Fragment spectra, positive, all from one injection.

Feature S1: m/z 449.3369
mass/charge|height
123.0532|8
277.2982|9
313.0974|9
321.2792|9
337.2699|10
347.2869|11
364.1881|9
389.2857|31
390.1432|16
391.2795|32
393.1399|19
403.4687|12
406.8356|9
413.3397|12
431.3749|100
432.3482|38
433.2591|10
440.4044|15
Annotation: Ion formula C26H45N2O4+; adduct and structure open. A better scan would help confirm this. Much of the strong signal is not assigned to this ion. Observed at 29.5 min.

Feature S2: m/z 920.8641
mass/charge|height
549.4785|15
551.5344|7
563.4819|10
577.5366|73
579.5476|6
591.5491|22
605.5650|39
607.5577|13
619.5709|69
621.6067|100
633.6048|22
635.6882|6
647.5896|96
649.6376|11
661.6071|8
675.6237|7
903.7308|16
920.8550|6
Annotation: Ion formula C58H114NO6+; adduct and structure open. Observed at 29.7 min.

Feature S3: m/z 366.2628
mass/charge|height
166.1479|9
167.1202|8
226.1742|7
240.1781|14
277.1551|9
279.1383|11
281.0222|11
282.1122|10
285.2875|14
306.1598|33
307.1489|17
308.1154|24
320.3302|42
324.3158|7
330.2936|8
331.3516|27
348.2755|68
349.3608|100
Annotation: Best ion formula, uncertain: C21H36NO4+. A better scan would help confirm this. Much of the strong signal is not assigned to this ion. Observed at 29.8 min.

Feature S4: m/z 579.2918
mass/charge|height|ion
95.0854|100|C7H11+
96.0882|14|
97.1011|47|C7H13+
109.1011|84|C8H13+
110.1043|11|
111.1166|23|C8H15+
121.1006|21|C9H13+
122.1046|10|
123.1170|40|C9H15+
135.1168|18|C10H15+
137.1324|15|C10H17+
239.2364|25|C16H31O+
240.2406|16|
265.2509|14|C16H34NaO+
266.2565|20|
267.2693|12|C18H35O+
301.1404|61|C16H22NaO4+
357.1531|14|
Annotation: Best ion formula, uncertain: C32H44NaO8+. Another ion of the same compound would help confirm this. Confidence 0.67. Observed at 29.8 min.

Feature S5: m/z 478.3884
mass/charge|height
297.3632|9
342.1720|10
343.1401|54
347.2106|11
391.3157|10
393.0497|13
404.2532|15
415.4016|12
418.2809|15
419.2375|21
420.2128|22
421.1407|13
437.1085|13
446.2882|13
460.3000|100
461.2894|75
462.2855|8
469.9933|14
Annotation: Best ion formula, uncertain: C29H52NO4+. Much of the strong signal is not assigned to this ion. Observed at 29.9 min.

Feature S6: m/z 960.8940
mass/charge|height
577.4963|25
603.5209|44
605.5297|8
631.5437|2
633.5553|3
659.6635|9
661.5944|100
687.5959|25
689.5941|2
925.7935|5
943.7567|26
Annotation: Ion formula C61H118NO6+; adduct and structure open. A better scan would help confirm this. Observed at 30.0 min.

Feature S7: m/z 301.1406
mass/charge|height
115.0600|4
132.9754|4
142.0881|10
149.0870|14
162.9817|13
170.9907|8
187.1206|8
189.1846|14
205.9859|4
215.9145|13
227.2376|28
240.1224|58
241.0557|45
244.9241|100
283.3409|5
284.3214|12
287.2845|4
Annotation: Best ion formula, uncertain: C16H22NaO4+. A better scan would help confirm this. Much of the strong signal is not assigned to this ion. Observed at 30.0 min.

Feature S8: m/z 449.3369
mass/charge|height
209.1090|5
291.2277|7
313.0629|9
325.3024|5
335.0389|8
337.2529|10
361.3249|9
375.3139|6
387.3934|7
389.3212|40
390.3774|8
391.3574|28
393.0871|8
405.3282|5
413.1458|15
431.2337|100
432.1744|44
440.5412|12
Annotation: Best ion formula, uncertain: C26H45N2O4+. A better scan would help confirm this. Much of the strong signal is not assigned to this ion. Observed at 30.0 min.

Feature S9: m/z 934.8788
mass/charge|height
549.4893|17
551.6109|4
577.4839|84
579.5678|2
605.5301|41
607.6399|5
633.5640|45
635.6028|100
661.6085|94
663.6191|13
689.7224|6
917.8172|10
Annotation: Ion formula C59H116NO6+; adduct and structure open. Observed at 30.2 min.

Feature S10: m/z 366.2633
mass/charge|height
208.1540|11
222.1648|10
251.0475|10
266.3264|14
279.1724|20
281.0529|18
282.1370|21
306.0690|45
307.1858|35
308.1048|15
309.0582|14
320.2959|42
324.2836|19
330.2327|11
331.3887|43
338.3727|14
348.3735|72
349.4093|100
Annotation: Best ion formula, uncertain: C21H36NO4+. Much of the strong signal is not assigned to this ion. Observed at 30.5 min.

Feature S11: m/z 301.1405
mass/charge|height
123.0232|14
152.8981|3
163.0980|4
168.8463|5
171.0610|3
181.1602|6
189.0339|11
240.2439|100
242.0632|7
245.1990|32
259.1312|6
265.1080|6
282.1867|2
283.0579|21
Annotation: Best ion formula, uncertain: C16H22NaO4+. A better scan would help confirm this. Much of the strong signal is not assigned to this ion. Observed at 30.5 min.

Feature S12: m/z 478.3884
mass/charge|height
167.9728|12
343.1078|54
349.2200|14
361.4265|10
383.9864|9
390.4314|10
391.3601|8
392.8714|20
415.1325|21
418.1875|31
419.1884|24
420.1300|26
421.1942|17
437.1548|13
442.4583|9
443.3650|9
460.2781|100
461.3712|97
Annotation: Best ion formula, uncertain: C29H52NO4+. A better scan would help confirm this. Much of the strong signal is not assigned to this ion. Observed at 30.6 min.

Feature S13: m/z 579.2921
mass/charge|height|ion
95.0854|41|C7H11+
97.1010|16|C7H13+
106.0401|6|
109.1009|31|C8H13+
111.0805|6|C7H11O+
111.1163|9|C8H15+
121.1009|7|C9H13+
123.1168|22|C9H15+
135.1173|7|C10H15+
137.1325|8|C10H17+
239.2368|11|C16H31O+
301.1411|100|C16H22NaO4+
346.9079|5|
357.1485|15|
358.1483|12|
371.1590|6|
385.1753|12|
517.5215|6|
Annotation: Best ion formula, uncertain: C32H44NaO8+. Confidence 0.59. Observed at 30.7 min.

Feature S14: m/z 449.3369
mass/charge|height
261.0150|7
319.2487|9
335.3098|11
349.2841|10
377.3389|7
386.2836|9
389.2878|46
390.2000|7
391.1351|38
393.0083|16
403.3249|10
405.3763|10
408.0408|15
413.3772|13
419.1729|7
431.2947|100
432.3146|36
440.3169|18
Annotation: Best ion formula, uncertain: C26H45N2O4+. A better scan would help confirm this. Much of the strong signal is not assigned to this ion. Observed at 30.7 min.

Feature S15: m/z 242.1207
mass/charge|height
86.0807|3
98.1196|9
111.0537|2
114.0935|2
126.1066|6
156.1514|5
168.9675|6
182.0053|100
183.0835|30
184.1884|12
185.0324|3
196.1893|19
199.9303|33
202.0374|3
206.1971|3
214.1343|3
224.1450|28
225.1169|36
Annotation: Best ion formula, uncertain: C12H20NO2S+. A better scan would help confirm this. Much of the strong signal is not assigned to this ion. Observed at 30.8 min.

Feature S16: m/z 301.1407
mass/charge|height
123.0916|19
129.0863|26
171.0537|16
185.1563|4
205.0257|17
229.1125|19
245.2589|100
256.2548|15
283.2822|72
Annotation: Best ion formula, uncertain: C16H22NaO4+. A better scan would help confirm this. Observed at 30.9 min.

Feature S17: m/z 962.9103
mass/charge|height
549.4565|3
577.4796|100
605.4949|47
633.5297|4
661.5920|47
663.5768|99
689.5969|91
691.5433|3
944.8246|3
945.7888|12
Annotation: Ion formula C61H120NO6+; adduct and structure open. Much of the strong signal is not assigned to this ion. Observed at 30.9 min.

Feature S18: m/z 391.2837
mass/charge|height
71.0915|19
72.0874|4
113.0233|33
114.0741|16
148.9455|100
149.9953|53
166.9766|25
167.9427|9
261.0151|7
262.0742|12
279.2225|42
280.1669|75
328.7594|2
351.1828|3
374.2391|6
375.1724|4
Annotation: Best ion formula, uncertain: C24H39O4+. Much of the strong signal is not assigned to this ion. Observed at 31.0 min.

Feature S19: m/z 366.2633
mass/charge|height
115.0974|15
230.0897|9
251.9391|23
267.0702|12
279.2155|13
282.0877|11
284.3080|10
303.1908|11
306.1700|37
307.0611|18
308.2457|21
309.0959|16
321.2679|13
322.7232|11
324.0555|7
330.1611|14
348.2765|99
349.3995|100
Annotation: Best ion formula, uncertain: C21H36NO4+. A better scan would help confirm this. Much of the strong signal is not assigned to this ion. Observed at 31.0 min.

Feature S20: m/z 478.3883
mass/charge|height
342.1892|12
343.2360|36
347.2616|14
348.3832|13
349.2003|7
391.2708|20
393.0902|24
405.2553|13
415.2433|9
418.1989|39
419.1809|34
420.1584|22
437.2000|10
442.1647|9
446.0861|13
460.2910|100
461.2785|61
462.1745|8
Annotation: Best ion formula, uncertain: C29H52NO4+. Much of the strong signal is not assigned to this ion. Observed at 31.0 min.

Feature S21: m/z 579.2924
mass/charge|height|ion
95.0854|14|C7H11+
97.1011|6|C7H13+
109.1013|11|C8H13+
111.1173|5|C8H15+
123.1170|6|C9H15+
133.0849|3|
135.1181|4|
184.2034|3|
197.1723|3|
239.2362|6|C16H31O+
292.0533|3|
301.1412|100|C16H22NaO4+
338.7321|3|
357.1502|7|
358.1461|4|
394.0563|3|
481.2056|3|
542.6997|3|
Annotation: Best ion formula, uncertain: C32H44NaO8+. Confidence 0.59. Observed at 31.4 min.

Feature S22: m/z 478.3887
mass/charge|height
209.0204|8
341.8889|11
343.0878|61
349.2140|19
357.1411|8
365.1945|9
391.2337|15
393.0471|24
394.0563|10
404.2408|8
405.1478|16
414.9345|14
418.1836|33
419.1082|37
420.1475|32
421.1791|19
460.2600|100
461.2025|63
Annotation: Best ion formula, uncertain: C29H52NO4+. Much of the strong signal is not assigned to this ion. Observed at 31.4 min.

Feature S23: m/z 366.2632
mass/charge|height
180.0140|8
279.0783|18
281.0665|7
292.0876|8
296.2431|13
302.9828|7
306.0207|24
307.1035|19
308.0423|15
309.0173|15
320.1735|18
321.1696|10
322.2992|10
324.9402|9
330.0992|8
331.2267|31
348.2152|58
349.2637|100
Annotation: Best ion formula, uncertain: C21H36NO4+. Much of the strong signal is not assigned to this ion. Observed at 31.5 min.

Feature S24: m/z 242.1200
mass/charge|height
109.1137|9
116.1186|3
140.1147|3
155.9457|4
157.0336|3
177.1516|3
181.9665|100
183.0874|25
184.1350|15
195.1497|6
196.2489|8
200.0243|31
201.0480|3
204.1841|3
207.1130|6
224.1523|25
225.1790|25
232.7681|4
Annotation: Best ion formula, uncertain: C12H20NO2S+. A better scan would help confirm this. Much of the strong signal is not assigned to this ion. Observed at 31.6 min.

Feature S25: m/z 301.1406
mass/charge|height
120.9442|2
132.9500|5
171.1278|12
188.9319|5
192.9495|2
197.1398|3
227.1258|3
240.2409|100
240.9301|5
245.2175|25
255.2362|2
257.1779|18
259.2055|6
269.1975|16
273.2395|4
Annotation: Best ion formula, uncertain: C16H22NaO4+. A better scan would help confirm this. Observed at 31.7 min.

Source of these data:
Acquired on: LTQ Velos ETD
Preparation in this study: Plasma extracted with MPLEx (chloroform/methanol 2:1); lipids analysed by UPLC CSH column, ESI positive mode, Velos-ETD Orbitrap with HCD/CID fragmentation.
Method: LC-MS/MS lipidomics, positive mode
Run type: pooled QC
Study: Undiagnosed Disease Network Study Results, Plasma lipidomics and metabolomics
